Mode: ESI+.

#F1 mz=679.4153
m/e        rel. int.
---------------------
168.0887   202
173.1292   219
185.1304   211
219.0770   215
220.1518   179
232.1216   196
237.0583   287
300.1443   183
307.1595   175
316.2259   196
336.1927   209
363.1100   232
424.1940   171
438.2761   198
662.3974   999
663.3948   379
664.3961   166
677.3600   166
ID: Ion formula probably C30H63O16+. A better scan would help confirm this. Observed at 178 s.

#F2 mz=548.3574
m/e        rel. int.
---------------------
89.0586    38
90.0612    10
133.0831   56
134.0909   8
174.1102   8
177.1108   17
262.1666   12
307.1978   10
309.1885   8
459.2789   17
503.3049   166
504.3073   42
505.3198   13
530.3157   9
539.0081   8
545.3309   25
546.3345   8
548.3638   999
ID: Ion formula probably C24H54NO12+. Likely class: Organooxygen compounds. A better scan would help confirm this. Observed at 167 s.
Possible structures for C24H50O12 [M+NH4]+ (probability): CCOCCOCCOCCOCCOCCOCCOCCOCCOCCOCCOCCO (in silico): 10%; other: 90%
Annotated peaks: 89.0586: C4H9O2+; 174.1102: C8H16NO3+; 177.1108: C8H17O4+; 262.1666: C12H24NO5+; 459.2789: C20H43O11+ (C4H11NO lost); 503.3049: C22H47O12+ (C2H7N lost); 548.3638: C24H54NO12+ precursor

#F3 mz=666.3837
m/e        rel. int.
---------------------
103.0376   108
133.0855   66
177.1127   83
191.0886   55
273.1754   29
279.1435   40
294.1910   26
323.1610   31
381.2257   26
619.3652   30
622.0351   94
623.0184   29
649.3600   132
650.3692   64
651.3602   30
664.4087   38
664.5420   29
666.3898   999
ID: Losses from the precursor: NH3 to 649.3600. Fragments with one fitting formula: 103.0376 C4H7O3+. Observed at 183 s.

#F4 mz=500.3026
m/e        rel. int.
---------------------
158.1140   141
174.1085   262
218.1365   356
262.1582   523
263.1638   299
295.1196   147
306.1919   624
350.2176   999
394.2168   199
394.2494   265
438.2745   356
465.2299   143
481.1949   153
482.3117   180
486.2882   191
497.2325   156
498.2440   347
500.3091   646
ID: Tentative formulas, best first: C26H46NO6S+ (72% of fragment height). Observed at 160 s.

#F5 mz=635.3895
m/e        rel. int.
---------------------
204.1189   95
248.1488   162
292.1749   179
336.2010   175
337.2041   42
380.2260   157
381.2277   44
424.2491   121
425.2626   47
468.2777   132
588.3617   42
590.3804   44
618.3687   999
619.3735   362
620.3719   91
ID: Ion formula probably C28H59O15+. A better scan would help confirm this. Observed at 172 s.

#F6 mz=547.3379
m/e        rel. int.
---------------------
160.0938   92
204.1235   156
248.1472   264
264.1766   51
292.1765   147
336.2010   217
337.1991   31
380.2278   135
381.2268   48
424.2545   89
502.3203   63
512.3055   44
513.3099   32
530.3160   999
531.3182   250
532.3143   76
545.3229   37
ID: Ion formula probably C24H51O13+. A better scan would help confirm this. Observed at 163 s.

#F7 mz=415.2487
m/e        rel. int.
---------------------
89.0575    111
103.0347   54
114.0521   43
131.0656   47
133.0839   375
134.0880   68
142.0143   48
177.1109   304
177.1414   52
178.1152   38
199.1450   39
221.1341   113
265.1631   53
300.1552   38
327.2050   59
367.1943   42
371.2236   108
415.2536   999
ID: Tentatively Nonaethylene glycol, OCCOCCOCCOCCOCCOCCOCCOCCOCCO or a related isomer (C18H38O10, [M+H]+). Observed at 157 s.
Possible structures for C18H38O10 [M+H]+ (probability): Nonaethylene glycol, OCCOCCOCCOCCOCCOCCOCCOCCOCCO: 45%; other: 55%
Annotated peaks: 133.0839: C6H13O3+; 177.1109: C8H17O4+; 221.1341: C17H17+ (CH22O10 lost); 265.1631: C12H25O6+ (C6H14O4 lost); 367.1943: C16H31O9+ (C2H8O lost); 371.2236: C16H35O9+ (C2H4O lost); 415.2536: C18H39O10+ precursor

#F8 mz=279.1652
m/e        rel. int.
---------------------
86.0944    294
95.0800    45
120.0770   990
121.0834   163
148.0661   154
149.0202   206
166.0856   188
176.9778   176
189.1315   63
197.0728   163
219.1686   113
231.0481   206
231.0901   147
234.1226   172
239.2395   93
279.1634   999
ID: Tentative formulas, best first: C10H23N4O5+ (56% of fragment height). Fragments with one fitting formula: 86.0944 C5H12N+. Observed at 160 s.

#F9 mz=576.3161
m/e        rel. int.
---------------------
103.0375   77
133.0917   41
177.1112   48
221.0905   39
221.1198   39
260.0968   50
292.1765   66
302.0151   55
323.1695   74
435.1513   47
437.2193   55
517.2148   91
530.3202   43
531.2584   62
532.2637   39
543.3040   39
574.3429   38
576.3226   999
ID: Losses from the precursor: C2H7N to 531.2584. Fragments with one fitting formula: 103.0375 C4H7O3+. Observed at 170 s.

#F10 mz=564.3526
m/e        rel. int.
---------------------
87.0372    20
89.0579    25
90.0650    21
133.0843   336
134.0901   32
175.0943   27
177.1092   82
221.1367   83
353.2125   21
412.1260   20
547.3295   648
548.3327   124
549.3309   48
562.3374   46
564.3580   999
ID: Likely dodecaethylene glycol, OCCOCCOCCOCCOCCOCCOCCOCCOCCOCCOCCOCCO (C24H50O13, [M+NH4]+). Observed at 171 s.
Possible structures for C24H50O13 [M+NH4]+ (probability): dodecaethylene glycol, OCCOCCOCCOCCOCCOCCOCCOCCOCCOCCOCCOCCO: 81%; other: 19%
Annotated peaks: 133.0843: C6H13O3+ (*CCOCCOCCO); 175.0943: C8H15O4+; 221.1367: C10H21O5+ (*CCOCCOCCOCCOCCO); 547.3295: C24H51O13+ (NH3 lost); 564.3580: C24H54NO13+ precursor

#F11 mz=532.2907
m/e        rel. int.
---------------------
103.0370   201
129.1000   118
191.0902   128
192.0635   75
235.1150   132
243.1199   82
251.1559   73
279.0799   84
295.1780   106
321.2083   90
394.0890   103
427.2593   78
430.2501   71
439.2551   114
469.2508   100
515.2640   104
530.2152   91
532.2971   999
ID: Losses from the precursor: NH3 to 515.2640. Fragments with one fitting formula: 103.0370 C4H7O3+. Observed at 179 s.

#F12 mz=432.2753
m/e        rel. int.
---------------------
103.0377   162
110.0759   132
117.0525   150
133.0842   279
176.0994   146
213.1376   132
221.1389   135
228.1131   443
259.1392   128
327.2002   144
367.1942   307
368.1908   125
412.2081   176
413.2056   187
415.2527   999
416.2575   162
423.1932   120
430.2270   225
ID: Ion formula probably C18H42NO10+. Another ion of the same compound would help confirm this. Observed at 158 s.
Annotated peaks: 103.0377: C4H7O3+; 133.0842: C6H13O3+; 221.1389: C10H21O5+; 327.2002: C14H31O8+ (C4H11NO2 lost); 415.2527: C18H39O10+ (NH3 lost)

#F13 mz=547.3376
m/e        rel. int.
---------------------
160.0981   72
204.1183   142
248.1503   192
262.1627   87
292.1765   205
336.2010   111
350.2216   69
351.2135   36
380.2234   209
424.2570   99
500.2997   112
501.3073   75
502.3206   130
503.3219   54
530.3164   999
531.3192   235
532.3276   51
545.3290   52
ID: Ion formula probably C24H51O13+. A better scan would help confirm this. Observed at 161 s.

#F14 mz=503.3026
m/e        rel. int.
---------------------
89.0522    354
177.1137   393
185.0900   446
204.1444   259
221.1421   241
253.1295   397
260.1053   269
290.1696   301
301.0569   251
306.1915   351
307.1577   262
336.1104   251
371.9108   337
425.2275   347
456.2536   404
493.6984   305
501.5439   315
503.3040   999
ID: Composition C22H47O12+; not identified further. A better scan would help confirm this. Much of the strong signal is not assigned to this ion. Observed at 170 s.

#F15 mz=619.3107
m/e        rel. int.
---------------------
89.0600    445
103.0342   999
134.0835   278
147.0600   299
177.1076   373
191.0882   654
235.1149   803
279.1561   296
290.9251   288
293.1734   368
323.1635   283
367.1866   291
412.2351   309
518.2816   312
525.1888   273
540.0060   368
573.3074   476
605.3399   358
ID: Losses from the precursor: CH2O2 to 573.3074. Fragments with one fitting formula: 89.0600 C4H9O2+. Observed at 180 s.

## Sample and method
Source: Homo sapiens
Acquired on: maXis
Preparation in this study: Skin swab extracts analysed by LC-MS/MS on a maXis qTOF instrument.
Material: skin swab extract
Study: skin swabs
Tags: skin swabs, lesions
